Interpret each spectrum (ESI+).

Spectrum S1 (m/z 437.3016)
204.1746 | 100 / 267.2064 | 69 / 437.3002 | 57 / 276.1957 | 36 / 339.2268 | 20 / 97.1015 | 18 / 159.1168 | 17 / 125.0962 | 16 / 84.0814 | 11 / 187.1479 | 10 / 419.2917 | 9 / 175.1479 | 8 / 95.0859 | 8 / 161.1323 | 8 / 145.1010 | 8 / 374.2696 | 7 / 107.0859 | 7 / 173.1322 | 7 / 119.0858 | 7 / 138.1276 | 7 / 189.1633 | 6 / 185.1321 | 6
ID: Best ion formula, uncertain: C24H41N2O5+. Confidence 0.64. RT 4.9 min.
Fragment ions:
  84.0814: C5H10N+
  95.0859: C7H11+
  97.1015: C7H13+
  107.0859: C8H11+
  119.0858: C9H11+
  125.0962: C8H13O+
  138.1276: C9H16N+
  145.1010: C11H13+
  159.1168: C12H15+
  161.1323: C12H17+
  173.1322: C13H17+
  175.1479: C13H19+
  185.1321: C14H17+
  187.1479: C14H19+
  189.1633: C14H21+
  204.1746: C14H22N+
  267.2064: C15H27N2O2+
  276.1957: C17H26NO2+
  339.2268: C18H31N2O4+
  374.2696: C23H36NO3+
  419.2917: C24H39N2O4+
  437.3002: C24H41N2O5+ (precursor)

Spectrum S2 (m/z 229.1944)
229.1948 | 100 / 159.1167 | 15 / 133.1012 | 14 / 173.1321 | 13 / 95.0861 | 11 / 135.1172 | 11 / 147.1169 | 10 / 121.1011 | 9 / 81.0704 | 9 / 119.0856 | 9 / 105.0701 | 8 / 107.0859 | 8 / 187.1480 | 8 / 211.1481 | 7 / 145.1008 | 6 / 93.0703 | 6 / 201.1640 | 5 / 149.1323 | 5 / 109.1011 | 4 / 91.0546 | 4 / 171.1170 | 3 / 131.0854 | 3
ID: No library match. No formula scored well. Losses from the precursor: C2H4 to 201.1640, C3H6 to 187.1480, C4H8 to 173.1321. Low-mass fragments fit 173.1321 C13H17+, 171.1170 C13H15+, 159.1167 C12H15+, 149.1323 C11H17+, 147.1169 C11H15+, 145.1008 C11H13+, 135.1172 C10H15+, 133.1012 C10H13+, 131.0854 C10H11+, 121.1011 C9H13+, 119.0856 C9H11+, 109.1011 C8H13+, 107.0859 C8H11+, 105.0701 C8H9+, 95.0861 C7H11+, 93.0703 C7H9+, 91.0546 C7H7+, 81.0704 C6H9+. Often a marker: 91.0546 (benzyl or tropylium); isomers are possible. RT 5.1 min.

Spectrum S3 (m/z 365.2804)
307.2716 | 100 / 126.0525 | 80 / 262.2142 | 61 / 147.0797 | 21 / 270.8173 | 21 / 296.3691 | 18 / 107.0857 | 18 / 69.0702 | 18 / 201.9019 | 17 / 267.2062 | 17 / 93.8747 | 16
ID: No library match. No formula scored well. Low-mass fragments fit 107.0857 C8H11+, 69.0702 C5H9+. RT 4.9 min.

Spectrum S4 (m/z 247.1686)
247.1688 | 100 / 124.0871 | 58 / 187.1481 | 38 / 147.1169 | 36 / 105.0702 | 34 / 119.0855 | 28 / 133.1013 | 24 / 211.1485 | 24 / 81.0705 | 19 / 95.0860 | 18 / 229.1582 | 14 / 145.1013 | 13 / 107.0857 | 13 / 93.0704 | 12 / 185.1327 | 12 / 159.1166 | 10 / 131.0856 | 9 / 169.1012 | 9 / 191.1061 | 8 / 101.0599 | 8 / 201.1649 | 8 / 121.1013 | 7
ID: The ion is C16H23O2+. Confidence 1.00. RT 5.1 min.
Fragment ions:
  81.0705: C6H9+
  93.0704: C7H9+
  95.0860: C7H11+
  101.0599: C5H9O2+
  105.0702: C8H9+
  107.0857: C8H11+
  119.0855: C9H11+
  121.1013: C9H13+
  131.0856: C10H11+
  133.1013: C10H13+
  145.1013: C11H13+
  147.1169: C11H15+
  159.1166: C12H15+
  169.1012: C13H13+
  185.1327: C14H17+
  187.1481: C14H19+
  191.1061: C12H15O2+
  201.1649: C15H21+
  211.1485: C16H19+
  229.1582: C16H21O+
  247.1688: C16H23O2+ (precursor)

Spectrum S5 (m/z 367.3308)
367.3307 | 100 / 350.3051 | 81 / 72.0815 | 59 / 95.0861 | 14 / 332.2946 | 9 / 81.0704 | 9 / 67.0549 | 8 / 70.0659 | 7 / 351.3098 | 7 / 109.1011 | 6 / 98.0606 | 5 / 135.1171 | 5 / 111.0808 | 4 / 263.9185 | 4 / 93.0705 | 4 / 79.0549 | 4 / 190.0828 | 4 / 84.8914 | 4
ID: A weak lead: FA 18:2;O amide of putrescine, C22H42N2O2, [M+H]+. Confidence 0.70. RT 4.9 min.
Fragment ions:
  67.0549: C5H7+
  70.0659: C4H8N+
  72.0815: C4H10N+
  79.0549: C6H7+
  81.0704: C6H9+
  93.0705: C7H9+
  95.0861: C7H11+
  98.0606: C5H8NO+
  109.1011: C8H13+
  111.0808: C7H11O+
  135.1171: C10H15+
  332.2946: C22H38NO+
  350.3051: C22H40NO2+
  367.3307: C22H43N2O2+ (precursor)

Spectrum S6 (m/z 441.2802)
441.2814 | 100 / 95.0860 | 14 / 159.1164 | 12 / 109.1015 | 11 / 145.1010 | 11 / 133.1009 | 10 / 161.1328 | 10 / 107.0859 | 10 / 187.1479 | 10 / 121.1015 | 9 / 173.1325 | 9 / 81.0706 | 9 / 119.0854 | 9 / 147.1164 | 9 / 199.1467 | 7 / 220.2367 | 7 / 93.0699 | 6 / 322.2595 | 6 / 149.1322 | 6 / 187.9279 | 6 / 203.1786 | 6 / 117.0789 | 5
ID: Best ion formula, uncertain: C20H43NO7P+. What was isolated is the M+1 isotope of that ion. Confidence 0.51. RT 5.0 min.

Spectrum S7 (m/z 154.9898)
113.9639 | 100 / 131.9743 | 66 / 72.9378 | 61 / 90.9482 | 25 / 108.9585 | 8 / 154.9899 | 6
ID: Likely inorganic or metal-containing ion. Confidence 0.80. RT 5.0 min.

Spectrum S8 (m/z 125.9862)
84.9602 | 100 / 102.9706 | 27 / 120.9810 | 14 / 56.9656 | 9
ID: Reads as calcium adduct ion (CaC3H4NO2+). Confidence 0.65. RT 5.1 min.

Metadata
Sample origin: Rattus norvegicus
Instrument: Q Exactive
Extract: methanol-water methanol-water (1:1)
Method: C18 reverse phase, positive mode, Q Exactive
Material: feces
Latitude and longitude as deposited: 42.06 N, 87.67 W
Strain: Sprague Dawley
Treatment: prebiotic diet (GOS and polydextrose)
Time: time point 1
Title: ONR Primary - Stool and Plasma
Tags: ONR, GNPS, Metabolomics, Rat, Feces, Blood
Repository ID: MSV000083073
